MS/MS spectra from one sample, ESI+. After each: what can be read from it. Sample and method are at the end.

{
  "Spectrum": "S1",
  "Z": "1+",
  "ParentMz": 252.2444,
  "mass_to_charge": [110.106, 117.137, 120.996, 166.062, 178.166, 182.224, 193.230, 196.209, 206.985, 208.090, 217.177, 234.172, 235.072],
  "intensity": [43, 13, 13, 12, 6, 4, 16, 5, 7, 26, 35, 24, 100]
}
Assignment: Tentative composition C15H30N3+. This ion alone may not settle the call. Some main peaks are unassigned, so the spectrum may be mixed. RT 221 s.

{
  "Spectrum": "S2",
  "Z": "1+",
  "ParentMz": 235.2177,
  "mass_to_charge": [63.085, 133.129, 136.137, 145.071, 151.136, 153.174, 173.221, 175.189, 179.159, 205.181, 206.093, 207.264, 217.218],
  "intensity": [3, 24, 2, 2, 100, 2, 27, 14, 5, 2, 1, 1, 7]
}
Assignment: Tentative composition C15H27N2+. (p = 0.76). RT 224 s.

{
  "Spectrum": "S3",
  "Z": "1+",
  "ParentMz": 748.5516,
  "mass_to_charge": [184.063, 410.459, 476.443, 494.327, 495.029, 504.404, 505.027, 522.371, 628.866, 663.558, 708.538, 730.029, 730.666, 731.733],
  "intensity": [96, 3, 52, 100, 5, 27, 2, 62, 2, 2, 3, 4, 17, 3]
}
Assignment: Tentative composition C46H71N5NaO2+. (p = 0.59). RT 811 s.
Peak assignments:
  m/z 504.404 C30H51N5Na+
  m/z 494.327 C30H41N5Na+
  m/z 184.063 C9H6N5+

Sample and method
Source: Homo sapiens
Mass spectrometer: LTQ Orbitrap Velos
Preparation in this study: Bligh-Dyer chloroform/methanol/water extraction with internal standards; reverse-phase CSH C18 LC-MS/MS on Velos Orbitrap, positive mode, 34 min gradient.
Material: cells
Time: 48 h
Treatment: viral protein orf9b plasmid
Strain: HEK293T
Data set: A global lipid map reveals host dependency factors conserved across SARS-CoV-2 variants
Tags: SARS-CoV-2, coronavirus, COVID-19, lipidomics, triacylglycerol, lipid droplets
